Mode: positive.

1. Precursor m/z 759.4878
+++ (>30%): m/z 87.044 [C4H7O2+] 89.060 [C4H9O2+] 133.086 759.488 [precursor]
++ (10-30%): m/z 57.070 [C4H9+] 71.086 [C5H11+] 73.029 [C3H5O2+] 81.070 [C6H9+] 85.101 [C6H13+] 95.085 [C7H11+] 177.112 [C8H17O4+] 269.248 [C17H33O2+]
+ (<10%): m/z 67.055 [C5H7+] 69.070 [C5H9+] 73.065 [C4H9O+] 79.054 [C6H7+] 83.086 [C6H11+] 90.063 91.054 [C7H7+] 93.070 [C7H9+] 97.101 [C7H13+] 102.067 105.070 [C8H9+] 107.086 [C8H11+] 109.101 [C8H13+] 117.091 [C6H13O2+] 119.086 [C9H11+] 121.065 121.101 [C9H13+] 131.070 [C6H11O3+] 131.086 [C10H11+] 135.117 [C10H15+] 145.101 [C11H13+] 283.264 [C18H35O2+] 339.304 447.347
Call: Ion formula probably C38H72NaO13+. Another ion of the same compound would help confirm this. Confidence 0.73. Elutes at 7.6 min.

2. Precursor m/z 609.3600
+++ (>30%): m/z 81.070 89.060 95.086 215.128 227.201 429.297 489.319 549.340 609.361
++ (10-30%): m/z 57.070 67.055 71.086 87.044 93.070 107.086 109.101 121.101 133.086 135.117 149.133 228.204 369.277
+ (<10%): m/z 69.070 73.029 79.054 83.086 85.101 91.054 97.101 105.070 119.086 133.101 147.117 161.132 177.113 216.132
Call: Neutral losses: C2H4O2 to 549.340, C6H12O6 to 429.297. Fragments with one fitting formula: 161.132 C12H17+, 149.133 C11H17+, 147.117 C11H15+, 135.117 C10H15+, 121.101 C9H13+, 119.086 C9H11+, 109.101 C8H13+, 107.086 C8H11+, 105.070 C8H9+, 97.101 C7H13+, 95.086 C7H11+, 93.070 C7H9+, 91.054 C7H7+, 89.060 C4H9O2+, 87.044 C4H7O2+, 85.101 C6H13+, 83.086 C6H11+, 81.070 C6H9+, 79.054 C6H7+, 73.029 C3H5O2+, 71.086 C5H11+, 69.070 C5H9+, 67.055 C5H7+, 57.070 C4H9+. Commonly read as 89.060 (polyethylene glycol unit), though other structures fit. Tentative formulas, best first: C31H54NaO10+ (96% of fragment height). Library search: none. Elutes at 7.5 min.

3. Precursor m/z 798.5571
+++ (>30%): m/z 227.201 [C14H27O2+] 229.143 [C12H21O4+]
++ (10-30%): m/z 89.060 [C4H9O2+] 185.117 [C10H17O3+]
+ (<10%): m/z 57.070 71.086 [C5H11+] 73.029 81.070 87.044 [C4H7O2+] 95.086 [C7H11+] 133.086 228.204 273.169
Call: Ion C40H80NO14+, likely [M+NH4]+ of C40H76O14; structure open. Confidence 0.83. Elutes at 7.6 min.
Candidates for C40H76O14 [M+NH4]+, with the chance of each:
- CCCCCCCCCCCC(=O)OCCOCCOCCOCCOCCOCCOCCOCCOCCOC(=O)CCCCCCCCC(=O)O (in silico): 0.15
- something else: 0.85

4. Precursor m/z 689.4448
+++ (>30%): m/z 689.445 [precursor]
++ (10-30%): m/z 89.060 [C4H9O2+]
+ (<10%): m/z 57.070 [C4H9+] 67.055 [C5H7+] 69.070 [C5H9+] 71.086 [C5H11+] 73.029 [C3H5O2+] 79.054 [C6H7+] 81.070 [C6H9+] 85.101 [C6H13+] 87.044 [C4H7O2+] 91.054 [C7H7+] 93.070 [C7H9+] 95.086 [C7H11+] 105.070 [C8H9+] 107.086 [C8H11+] 109.101 [C8H13+] 119.086 [C9H11+] 121.101 [C9H13+] 131.086 [C10H11+] 133.086 133.101 135.117 [C10H15+] 145.101 [C11H13+] 147.117 [C11H15+] 149.133 [C11H17+] 159.117 [C12H15+] 161.132 [C12H17+] 163.148 [C12H19+] 171.139 [C10H19O2+] 175.148 [C13H19+] 177.112 [C8H17O4+] 189.164 [C14H21+] 313.288 373.310 [C25H41O2+] 545.325
Call: Ion formula probably C34H66NaO12+. A better scan would help confirm this. Confidence 0.77. Elutes at 7.5 min.

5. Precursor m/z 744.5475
+++ (>30%): m/z 89.060 [C4H9O2+] 269.247 [C17H33O2+]
++ (10-30%): m/z 133.086
+ (<10%): m/z 57.070 [C4H9+] 71.086 [C5H11+] 73.029 85.101 87.044 [C4H7O2+] 177.112 [C8H17O4+] 270.251
Call: Ion C37H78NO13+, likely [M+NH4]+ of C37H74O13; structure open. Confidence 0.90. Elutes at 7.6 min.
Candidates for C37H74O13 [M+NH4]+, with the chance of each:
- CCCCCCCCCCCCCCC(=O)OCCOCCOCCOCCOCCOCCOCCOCCOCCOCCOCCO (in silico): 0.19
- something else: 0.81

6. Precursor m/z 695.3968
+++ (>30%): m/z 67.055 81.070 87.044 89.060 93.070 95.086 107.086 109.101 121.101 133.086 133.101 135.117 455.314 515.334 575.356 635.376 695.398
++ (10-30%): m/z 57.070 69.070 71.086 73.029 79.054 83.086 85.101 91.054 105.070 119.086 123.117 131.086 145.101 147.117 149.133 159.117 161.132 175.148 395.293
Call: Neutral losses: C2H4O2 to 635.376, C6H12O6 to 515.334. Fragments with one fitting formula: 161.132 C12H17+, 159.117 C12H15+, 149.133 C11H17+, 147.117 C11H15+, 145.101 C11H13+, 135.117 C10H15+, 131.086 C10H11+, 123.117 C9H15+, 121.101 C9H13+, 119.086 C9H11+, 109.101 C8H13+, 107.086 C8H11+, 105.070 C8H9+, 95.086 C7H11+, 93.070 C7H9+, 91.054 C7H7+, 89.060 C4H9O2+, 87.044 C4H7O2+, 85.101 C6H13+, 83.086 C6H11+, 81.070 C6H9+, 79.054 C6H7+, 73.029 C3H5O2+, 71.086 C5H11+, 69.070 C5H9+, 67.055 C5H7+, 57.070 C4H9+. Commonly read as 91.054 (benzyl or tropylium), 89.060 (polyethylene glycol unit), though other structures fit. Tentative formulas, best first: C32H59N2O14+ (100% of fragment height). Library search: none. Elutes at 7.5 min.

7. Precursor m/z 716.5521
+++ (>30%): m/z 89.060 [C4H9O2+] 133.086
++ (10-30%): m/z 57.070 [C4H9+] 71.086 [C5H11+] 85.101 [C6H13+] 87.044 [C4H7O2+] 177.112 [C8H17O4+]
+ (<10%): m/z 69.070 [C5H9+] 73.065 [C4H9O+] 83.086 [C6H11+] 97.101 [C7H13+] 111.117 117.091 [C6H13O2+] 131.070 285.278 447.346
Call: [M+NH4]+ of C36H74O12; a weak lead is CCCCCCCCCCCCCCOCCOCCOCCOCCOCCOCCOCCOCCOCCOCCOCCO or something close to it. Class: Organooxygen compounds. Confidence 0.56. Elutes at 7.6 min.
Candidates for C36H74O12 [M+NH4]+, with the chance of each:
- CCCCCCCCCCCCCCOCCOCCOCCOCCOCCOCCOCCOCCOCCOCCOCCO: 0.56
- something else: 0.44

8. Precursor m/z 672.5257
+++ (>30%): m/z 89.060 [C4H9O2+] 133.086
++ (10-30%): m/z 57.070 [C4H9+] 71.086 [C5H11+] 85.101 [C6H13+] 87.044 [C4H7O2+] 177.112 [C8H17O4+]
+ (<10%): m/z 69.070 [C5H9+] 73.065 [C4H9O+] 83.086 [C6H11+] 95.086 97.101 [C7H13+] 117.091 [C6H13O2+] 285.279 447.347
Call: [M+NH4]+ of C34H70O11; a weak lead is CCCCCCCCCCCCCCOCCOCCOCCOCCOCCOCCOCCOCCOCCOCCO or something close to it. Confidence 0.59. Elutes at 7.6 min.
Candidates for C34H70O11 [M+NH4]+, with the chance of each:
- CCCCCCCCCCCCCCOCCOCCOCCOCCOCCOCCOCCOCCOCCOCCO: 0.59
- something else: 0.41

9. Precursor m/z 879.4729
+++ (>30%): m/z 87.044 [C4H7O2+] 89.060 [C4H9O2+] 133.086
++ (10-30%): m/z 57.070 [C4H9+] 67.055 [C5H7+] 69.070 [C5H9+] 71.086 [C5H11+] 73.029 [C3H5O2+] 79.054 [C6H7+] 81.070 [C6H9+] 85.102 [C6H13+] 91.054 [C7H7+] 93.070 [C7H9+] 95.085 [C7H11+] 105.070 [C8H9+] 107.086 [C8H11+] 109.101 [C8H13+] 117.070 [C9H9+] 119.086 [C9H11+] 121.101 [C9H13+] 131.085 [C10H11+] 133.101 135.117 [C10H15+] 143.085 [C11H11+] 145.101 [C11H13+] 147.117 [C11H15+] 159.117 [C12H15+] 177.113 [C8H17O4+]
+ (<10%): m/z 55.055 [C4H7+] 129.070 [C10H9+] 131.070 [C6H11O3+] 157.101 [C12H13+] 161.133 [C12H17+] 171.117 [C13H15+] 187.148 [C14H19+] 247.205 [C17H27O+]
Call: Ion formula probably C44H72NaO16+. Another ion of the same compound would help confirm this. Confidence 0.65. Elutes at 7.6 min.

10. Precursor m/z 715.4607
+++ (>30%): m/z 87.044 [C4H7O2+] 89.060 [C4H9O2+] 133.086 715.461 [precursor]
++ (10-30%): m/z 57.070 [C4H9+] 71.086 [C5H11+] 73.029 [C3H5O2+] 85.101 [C6H13+] 177.112 [C8H17O4+] 269.247 [C17H33O2+] 283.263 [C18H35O2+]
+ (<10%): m/z 55.055 [C4H7+] 59.050 [C3H7O+] 67.055 [C5H7+] 69.070 [C5H9+] 73.065 [C4H9O+] 79.055 [C6H7+] 80.055 81.070 [C6H9+] 83.086 [C6H11+] 91.054 [C7H7+] 93.070 [C7H9+] 95.086 [C7H11+] 97.101 [C7H13+] 105.070 [C8H9+] 107.086 [C8H11+] 109.101 [C8H13+] 117.070 117.091 [C6H13O2+] 119.086 [C9H11+] 131.070 [C6H11O3+] 131.086 270.251 284.266 447.350 448.350
Call: Ion C36H68NaO12+, likely [M+Na]+ of C36H68O12; structure open. Another ion of the same compound would help confirm this. Confidence 0.81. Elutes at 7.6 min.

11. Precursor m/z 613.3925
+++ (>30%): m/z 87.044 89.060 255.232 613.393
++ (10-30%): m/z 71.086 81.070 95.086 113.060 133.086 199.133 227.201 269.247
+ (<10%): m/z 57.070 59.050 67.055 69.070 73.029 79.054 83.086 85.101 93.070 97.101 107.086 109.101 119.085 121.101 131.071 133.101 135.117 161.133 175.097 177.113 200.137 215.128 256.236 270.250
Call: Fragments with one fitting formula: 161.133 C12H17+, 135.117 C10H15+, 131.071 C6H11O3+, 121.101 C9H13+, 119.085 C9H11+, 113.060 C6H9O2+, 109.101 C8H13+, 107.086 C8H11+, 97.101 C7H13+, 95.086 C7H11+, 93.070 C7H9+, 89.060 C4H9O2+, 87.044 C4H7O2+, 85.101 C6H13+, 83.086 C6H11+, 81.070 C6H9+, 79.054 C6H7+, 73.029 C3H5O2+, 71.086 C5H11+, 69.070 C5H9+, 67.055 C5H7+, 59.050 C3H7O+, 57.070 C4H9+. Commonly read as 89.060 (polyethylene glycol unit), though other structures fit. Tentative formulas, best first: C33H57O10+ (96% of fragment height). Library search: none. Elutes at 7.5 min.

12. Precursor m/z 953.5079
+++ (>30%): m/z 67.055 [C5H7+] 79.054 [C6H7+] 81.070 [C6H9+] 87.044 [C4H7O2+] 89.060 [C4H9O2+] 91.054 [C7H7+] 93.070 [C7H9+] 95.086 [C7H11+] 105.070 [C8H9+] 107.086 [C8H11+] 109.101 [C8H13+] 117.070 [C9H9+] 119.086 [C9H11+] 121.101 [C9H13+] 131.085 [C10H11+] 133.086 133.101 135.117 [C10H15+] 145.101 [C11H13+] 147.117 [C11H15+] 159.116 [C12H15+] 171.117 [C13H15+] 173.133 [C13H17+]
++ (10-30%): m/z 55.055 [C4H7+] 57.070 [C4H9+] 69.070 [C5H9+] 71.086 [C5H11+] 129.070 [C10H9+] 143.086 [C11H11+] 157.102 [C12H13+] 161.133 [C12H17+] 169.102 [C13H13+] 175.149 [C13H19+] 177.113 [C8H17O4+] 185.133 [C14H17+] 199.148 [C15H19+]
Call: Ion C47H78NaO18+, likely [M+Na]+ of C47H78O18; structure open. Another ion of the same compound would help confirm this. Confidence 0.73. Elutes at 7.6 min.

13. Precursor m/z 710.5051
+++ (>30%): m/z 227.201 [C14H27O2+] 229.143 [C12H21O4+]
++ (10-30%): m/z 89.060 [C4H9O2+] 185.117 [C10H17O3+]
+ (<10%): m/z 57.070 71.086 81.070 87.044 [C4H7O2+] 95.086 [C7H11+] 133.086 171.138 228.204 283.263
Call: Ion C36H72NO12+, likely [M+NH4]+ of C36H68O12; structure open. Confidence 0.87. Elutes at 7.6 min.
Candidates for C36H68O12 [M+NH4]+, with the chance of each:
- CCCCCCCCCCCC(=O)OCCOCCOCCOCCOCCOCCOCCOC(=O)CCCCCCCCC(=O)O (in silico): 0.18
- something else: 0.82

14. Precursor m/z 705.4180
+++ (>30%): m/z 71.086 [C5H11+] 87.044 [C4H7O2+] 89.060 [C4H9O2+] 133.086
++ (10-30%): m/z 57.070 [C4H9+] 67.055 [C5H7+] 73.029 [C3H5O2+] 79.054 [C6H7+] 81.070 [C6H9+] 85.101 [C6H13+] 93.070 [C7H9+] 95.086 [C7H11+] 107.086 [C8H11+] 121.065 [C8H9O+] 131.071 [C6H11O3+] 177.112 [C8H17O4+]
+ (<10%): m/z 69.070 [C5H9+] 71.049 [C4H7O+] 73.065 [C4H9O+] 80.055 91.054 [C7H7+] 105.070 [C8H9+] 109.101 [C8H13+] 119.086 [C9H11+] 121.101 [C9H13+] 131.086 [C10H11+] 133.100 135.117 [C10H15+] 147.081 [C10H11O+] 161.132 [C12H17+] 171.139 [C10H19O2+] 199.169 [C12H23O2+] 215.129 [C11H19O4+] 247.205 [C17H27O+] 291.231 [C19H31O2+] 447.348
Call: [M+K]+ of C34H66O12; a weak lead is CCCCCCCC(=O)OCCOCCOCCOCCOCCOCCOCCOCCOCCOC(=O)CCCCCCC or something close to it. Another ion of the same compound would help confirm this. Confidence 0.51. Elutes at 7.5 min.

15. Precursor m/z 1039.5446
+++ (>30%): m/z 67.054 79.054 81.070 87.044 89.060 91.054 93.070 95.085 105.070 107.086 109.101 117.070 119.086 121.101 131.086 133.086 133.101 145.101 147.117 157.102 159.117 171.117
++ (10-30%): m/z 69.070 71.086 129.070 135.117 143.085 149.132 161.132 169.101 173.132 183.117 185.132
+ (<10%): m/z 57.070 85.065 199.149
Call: Fragments with one fitting formula: 173.132 C13H17+, 171.117 C13H15+, 169.101 C13H13+, 161.132 C12H17+, 159.117 C12H15+, 157.102 C12H13+, 149.132 C11H17+, 147.117 C11H15+, 145.101 C11H13+, 143.085 C11H11+, 135.117 C10H15+, 131.086 C10H11+, 129.070 C10H9+, 121.101 C9H13+, 119.086 C9H11+, 117.070 C9H9+, 109.101 C8H13+, 107.086 C8H11+, 105.070 C8H9+, 95.085 C7H11+, 93.070 C7H9+, 91.054 C7H7+, 89.060 C4H9O2+, 87.044 C4H7O2+, 85.065 C5H9O+, 81.070 C6H9+, 79.054 C6H7+, 71.086 C5H11+, 69.070 C5H9+, 67.054 C5H7+, 57.070 C4H9+. Commonly read as 91.054 (benzyl or tropylium), 89.060 (polyethylene glycol unit), though other structures fit. No formula scored well. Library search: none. Elutes at 7.6 min.

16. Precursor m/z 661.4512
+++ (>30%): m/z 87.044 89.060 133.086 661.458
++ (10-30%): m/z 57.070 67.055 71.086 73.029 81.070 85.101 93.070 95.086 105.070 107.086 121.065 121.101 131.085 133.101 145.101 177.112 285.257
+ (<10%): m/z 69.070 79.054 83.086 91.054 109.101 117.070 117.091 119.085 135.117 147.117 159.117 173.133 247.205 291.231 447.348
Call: Tentative formulas, best first: C35H65O11+ (100% of fragment height). The first would be C35H64O11 as [M+H]+. If C35H65O11+: fragment formulas: 291.231 C19H31O2+, 285.257 C21H33+, 247.205 C17H27O+, 177.112 C8H17O4+, 173.133 C13H17+, 159.117 C12H15+, 147.117 C11H15+, 145.101 C11H13+, 135.117 C10H15+, 131.085 C10H11+, 121.101 C9H13+, 121.065 C8H9O+, 119.085 C9H11+, 117.091 C6H13O2+, 117.070 C9H9+, 109.101 C8H13+, 107.086 C8H11+, 105.070 C8H9+, 95.086 C7H11+, 93.070 C7H9+, 91.054 C7H7+, 89.060 C4H9O2+, 87.044 C4H7O2+, 85.101 C6H13+, 83.086 C6H11+, 81.070 C6H9+, 79.054 C6H7+, 73.029 C3H5O2+, 71.086 C5H11+, 69.070 C5H9+, 67.055 C5H7+, 57.070 C4H9+. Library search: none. Elutes at 7.6 min.

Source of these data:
Sample origin: Homo sapiens
Instrument: Q Exactive
Study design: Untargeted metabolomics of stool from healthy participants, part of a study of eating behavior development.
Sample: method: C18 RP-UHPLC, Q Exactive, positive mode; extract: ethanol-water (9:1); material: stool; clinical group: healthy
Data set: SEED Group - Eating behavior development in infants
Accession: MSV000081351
